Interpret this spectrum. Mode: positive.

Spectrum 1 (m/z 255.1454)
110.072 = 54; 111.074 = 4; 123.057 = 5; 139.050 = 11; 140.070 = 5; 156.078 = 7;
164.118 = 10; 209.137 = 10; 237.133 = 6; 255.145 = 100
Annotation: Tentatively histidyl-dl-valine, CC(C)C(NC(=O)C(N)Cc1cnc[nH]1)C(=O)O or a related isomer (C11H18N4O3, [M+H]+). Class: Carboxylic acids and derivatives. Eluted at 20 s.
Peaks:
- 110.072: C5H8N3+
- 139.050: C6H7N2O2+
- 140.070: C7H10NO2+
- 164.118: C9H14N3+ (loss of C2H5NO3)
- 255.145: C11H19N4O3+ (precursor)
Possible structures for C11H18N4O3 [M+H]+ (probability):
- histidyl-dl-valine, CC(C)C(NC(=O)C(N)Cc1cnc[nH]1)C(=O)O (43%)
- valylhistidine, CC(C)C(N)C(=O)NC(Cc1cnc[nH]1)C(=O)O (4%)
- other (53%)

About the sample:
Species: Mus musculus
Acquired on: maXis
Material: feces
Time: 6 months
Genotype: wild type
Extract: ethanol-water (9:1)
Treatment: high-fat diet
Method: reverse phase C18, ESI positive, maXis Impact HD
Strain: C57Bl/6
Health: obese only
Antibiotics: none
Study: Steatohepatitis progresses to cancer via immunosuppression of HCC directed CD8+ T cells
